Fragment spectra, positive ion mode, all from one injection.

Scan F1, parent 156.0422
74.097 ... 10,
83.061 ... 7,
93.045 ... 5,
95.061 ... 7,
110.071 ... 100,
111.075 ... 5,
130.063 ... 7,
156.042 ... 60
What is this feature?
No confident formula. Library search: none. Eluted at 14 s.

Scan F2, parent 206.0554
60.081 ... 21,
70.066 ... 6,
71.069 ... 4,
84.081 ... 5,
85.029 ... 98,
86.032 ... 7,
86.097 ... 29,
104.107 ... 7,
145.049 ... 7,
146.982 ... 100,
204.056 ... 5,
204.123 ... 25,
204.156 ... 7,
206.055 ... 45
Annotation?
Tentatively Phosphocholine, C[N+](C)(C)CCOP(=O)([O-])O (C5H14NO4P, [M+Na]+). (p = 0.64). Eluted at 17 s.
Ranked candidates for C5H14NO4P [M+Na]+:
  64% Phosphocholine, C[N+](C)(C)CCOP(=O)([O-])O
  36% not listed
Annotated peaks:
  206.055: precursor
  146.982: C2H5NaO4P+ (C3H9N lost)
  104.107: C5H14NO+
  86.097: C5H12N+
  84.081: C5H10N+
  70.066: C4H8N+
  60.081: C3H10N+

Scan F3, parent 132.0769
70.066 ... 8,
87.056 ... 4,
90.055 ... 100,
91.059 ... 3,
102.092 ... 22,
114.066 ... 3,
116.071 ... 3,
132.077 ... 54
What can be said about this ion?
[M+H]+ of C4H9N3O2, probably Creatine, CN(CC(=O)O)C(=N)N. Class: Carboxylic acids and derivatives. (p = 0.87). Eluted at 15 s.
Ranked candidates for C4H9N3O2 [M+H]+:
  87% Creatine, CN(CC(=O)O)C(=N)N
  13% not listed
Annotated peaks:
  132.077: precursor
  90.055: C3H8NO2+ (CH2N2 lost)
  87.056: C3H7N2O+ (CH3NO lost)

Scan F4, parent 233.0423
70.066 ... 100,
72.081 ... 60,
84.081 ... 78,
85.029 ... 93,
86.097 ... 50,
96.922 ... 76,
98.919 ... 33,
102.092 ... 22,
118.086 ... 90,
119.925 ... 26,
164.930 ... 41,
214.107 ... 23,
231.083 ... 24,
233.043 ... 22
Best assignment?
Small ions: 85.029 C4H5O2+, 84.081 C5H10N+, 72.081 C4H10N+, 70.066 C4H8N+. No confident formula. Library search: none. Eluted at 18 s.

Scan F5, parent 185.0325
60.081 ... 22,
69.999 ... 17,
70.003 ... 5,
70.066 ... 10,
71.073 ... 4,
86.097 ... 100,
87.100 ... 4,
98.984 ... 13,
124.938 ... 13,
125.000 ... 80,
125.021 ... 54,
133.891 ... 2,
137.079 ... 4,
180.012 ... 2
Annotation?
Best ion formula, uncertain: C5H10KN2O3+. This ion alone may not settle the call. Eluted at 16 s.

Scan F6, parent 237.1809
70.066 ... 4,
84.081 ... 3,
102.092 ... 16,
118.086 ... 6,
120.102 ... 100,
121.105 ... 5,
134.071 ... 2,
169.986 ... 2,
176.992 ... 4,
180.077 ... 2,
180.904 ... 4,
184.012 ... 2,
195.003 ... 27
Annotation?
Best ion formula, uncertain: C10H25N2O4+. The call may need more than this one scan. (p = 0.73). Eluted at 19 s.
Annotated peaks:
  120.102: C5H14NO2+
  118.086: C5H12NO2+
  102.092: C5H12NO+

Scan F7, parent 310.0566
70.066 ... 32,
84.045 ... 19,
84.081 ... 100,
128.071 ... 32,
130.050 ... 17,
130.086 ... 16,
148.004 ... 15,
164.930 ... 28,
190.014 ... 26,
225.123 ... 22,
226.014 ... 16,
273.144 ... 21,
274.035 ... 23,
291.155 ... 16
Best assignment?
Best ion formula, uncertain: C8H17NNaO8S+. The call may need more than this one scan. (p = 0.57). Eluted at 20 s.
Ranked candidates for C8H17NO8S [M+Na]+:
  10% O=CC(NCCS(=O)(=O)O)C(O)C(O)C(O)CO (in silico)
  90% not listed
Annotated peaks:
  190.014: C4H9NNaO4S+
  148.004: C2H7NNaO3S+
  130.086: C6H12NO2+
  130.050: C5H8NO3+
  128.071: C6H10NO2+
  84.081: C5H10N+
  84.045: C4H6NO+
  70.066: C4H8N+

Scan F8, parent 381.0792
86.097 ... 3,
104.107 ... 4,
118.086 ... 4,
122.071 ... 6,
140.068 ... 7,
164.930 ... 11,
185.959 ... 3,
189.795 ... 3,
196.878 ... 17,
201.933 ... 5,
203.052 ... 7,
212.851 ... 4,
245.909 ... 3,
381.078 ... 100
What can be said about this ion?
Small ions: 122.071 C6H8N3+, 118.086 C5H12NO2+, 104.107 C5H14NO+, 86.097 C5H12N+. No confident formula. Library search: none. Eluted at 16 s.

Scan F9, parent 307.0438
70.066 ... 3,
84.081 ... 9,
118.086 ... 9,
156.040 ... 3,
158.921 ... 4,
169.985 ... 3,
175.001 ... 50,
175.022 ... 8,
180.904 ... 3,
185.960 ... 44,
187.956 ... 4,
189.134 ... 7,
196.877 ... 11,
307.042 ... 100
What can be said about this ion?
Neutral losses: C5H8O4 to 175.001. Small ions: 84.081 C5H10N+, 70.066 C4H8N+. Formula candidates: C8H12N4O7P+ 0.21. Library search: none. Eluted at 16 s.

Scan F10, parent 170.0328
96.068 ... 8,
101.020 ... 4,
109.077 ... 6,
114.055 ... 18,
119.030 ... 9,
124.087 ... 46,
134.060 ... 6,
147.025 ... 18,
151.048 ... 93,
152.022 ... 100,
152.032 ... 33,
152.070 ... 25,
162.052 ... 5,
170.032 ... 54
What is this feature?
Composition C4H9KN3O2+; not identified further. This ion alone may not settle the call. Eluted at 16 s.

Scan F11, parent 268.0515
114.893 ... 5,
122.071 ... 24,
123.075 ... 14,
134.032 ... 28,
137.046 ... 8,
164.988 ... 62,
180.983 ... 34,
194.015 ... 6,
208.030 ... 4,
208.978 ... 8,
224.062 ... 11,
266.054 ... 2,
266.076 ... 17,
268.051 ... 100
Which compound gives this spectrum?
Tentatively Ergothioneine, C[N+](C)(C)C(Cc1cnc([S-])[nH]1)C(=O)O (C9H15N3O2S, [M+K]+). Class: Carboxylic acids and derivatives. This ion alone may not settle the call. (p = 0.68). Eluted at 17 s.
Annotated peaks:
  268.051: precursor
  224.062: C8H15KN3S+ (CO2 lost)
  208.978: C6H6KN2O2S+ (C3H9N lost)
  208.030: C7H11KN3S+ (C2H4O2 lost)
  194.015: C6H9KN3S+ (C3H6O2 lost)
  180.983: C5H6KN2OS+ (C4H9NO lost)
  164.988: C5H6KN2S+
  122.071: C6H8N3+

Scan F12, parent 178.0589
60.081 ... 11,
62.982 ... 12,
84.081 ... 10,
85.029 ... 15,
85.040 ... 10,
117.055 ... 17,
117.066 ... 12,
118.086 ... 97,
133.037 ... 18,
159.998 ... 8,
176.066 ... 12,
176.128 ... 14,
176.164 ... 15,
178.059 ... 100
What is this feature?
Best ion formula, uncertain: C6H9N3NaO2+. Eluted at 18 s.

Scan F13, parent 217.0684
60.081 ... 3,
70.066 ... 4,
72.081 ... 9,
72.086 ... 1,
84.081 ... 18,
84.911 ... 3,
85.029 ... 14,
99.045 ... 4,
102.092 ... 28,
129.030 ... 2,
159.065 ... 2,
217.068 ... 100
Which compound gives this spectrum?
Small ions: 70.066 C4H8N+. No confident formula. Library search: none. Eluted at 19 s.

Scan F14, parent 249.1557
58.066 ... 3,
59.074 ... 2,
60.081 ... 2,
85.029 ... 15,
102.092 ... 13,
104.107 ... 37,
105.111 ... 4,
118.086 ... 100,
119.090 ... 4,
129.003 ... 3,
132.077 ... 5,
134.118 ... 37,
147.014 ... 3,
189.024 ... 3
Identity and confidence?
Small ions: 134.118 C6H16NO2+, 118.086 C5H12NO2+, 104.107 C5H14NO+. Formula candidates: C9H21N4O4+ 0.18. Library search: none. Eluted at 17 s.

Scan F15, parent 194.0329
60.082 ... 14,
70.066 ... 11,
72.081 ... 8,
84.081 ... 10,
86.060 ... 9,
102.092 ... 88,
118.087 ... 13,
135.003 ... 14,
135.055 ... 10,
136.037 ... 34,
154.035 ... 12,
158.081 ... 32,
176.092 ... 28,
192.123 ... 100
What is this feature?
Best ion formula, uncertain: C6H9KN3O2+. This ion alone may not settle the call. Some main peaks are unassigned, so the spectrum may be mixed. Eluted at 17 s.

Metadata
Source: Mus musculus
MS platform: Q Exactive Plus
This injection: method: C8 column, positive mode, Q Exactive Plus; treatment: infected, vehicle (water); time: 17 days after infection; strain: C3H/HeJ; material: liver; health: acute Chagas disease
Dataset: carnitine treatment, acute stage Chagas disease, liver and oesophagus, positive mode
